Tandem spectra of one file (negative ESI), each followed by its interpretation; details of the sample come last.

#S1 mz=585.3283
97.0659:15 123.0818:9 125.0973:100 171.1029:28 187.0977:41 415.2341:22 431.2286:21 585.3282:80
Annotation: Ion formula probably C30H49O11-.
Annotated peaks: 97.0659 C6H9O- | 123.0818 C8H11O- | 125.0973 C8H13O- | 171.1029 C9H15O3- | 187.0977 C9H15O4- | 415.2341 C21H35O8- (loss of C9H14O3) | 431.2286 C21H35O9- (loss of C9H14O2) | 585.3282 C30H49O11- (precursor)

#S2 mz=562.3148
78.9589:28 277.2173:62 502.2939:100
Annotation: Likely formula C26H48NO7P ([M+HCOO]-, ion C27H49NO9P-). (p = 0.92).
Annotated peaks: 78.9589 O3P- | 277.2173 C18H29O2- | 502.2939 C25H45NO7P- (loss of C2H4O2)

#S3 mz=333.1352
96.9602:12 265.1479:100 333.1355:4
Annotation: Likely Dodecyl sulfate, CCCCCCCCCCCCOS(=O)(=O)O or a close isomer (C12H26O4S, [M-H+HCOONa]-). Likely class: Organic sulfuric acids and derivatives. Another ion of the same compound would help confirm this. (p = 0.74).
Annotated peaks: 96.9602 HO4S- | 265.1479 C12H25O4S- (loss of CHNaO2) | 333.1355 C13H26NaO6S- (precursor)

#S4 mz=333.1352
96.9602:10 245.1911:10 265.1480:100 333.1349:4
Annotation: Likely Dodecyl sulfate, CCCCCCCCCCCCOS(=O)(=O)O or a close isomer (C12H26O4S, [M-H+HCOONa]-). Another ion of the same compound would help confirm this. (p = 0.73).
Annotated peaks: 96.9602 HO4S- | 265.1480 C12H25O4S- (loss of CHNaO2) | 333.1349 C13H26NaO6S- (precursor)

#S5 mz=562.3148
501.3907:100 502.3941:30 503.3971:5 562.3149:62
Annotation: Composition C27H49NO9P-; not identified further. This scan alone may not settle the call. Some main peaks are unassigned, so the spectrum may be mixed.

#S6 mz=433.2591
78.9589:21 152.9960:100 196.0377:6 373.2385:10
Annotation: Ion formula probably C25H37O6-. This scan alone may not settle the call. Some main peaks are unassigned, so the spectrum may be mixed.

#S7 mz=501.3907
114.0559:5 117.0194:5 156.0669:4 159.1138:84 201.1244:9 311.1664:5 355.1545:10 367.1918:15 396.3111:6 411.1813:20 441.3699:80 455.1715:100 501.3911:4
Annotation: Mass differences fit C2H4O2 to 441.3699. Small ions: 159.1138 C7H15N2O2-, 117.0194 C4H5O4-. Formula: undetermined. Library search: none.

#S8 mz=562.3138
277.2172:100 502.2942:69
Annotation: Likely formula C26H48NO7P ([M+HCOO]-, ion C27H49NO9P-). (p = 0.94).
Annotated peaks: 277.2172 C18H29O2- | 502.2942 C25H45NO7P- (loss of C2H4O2)
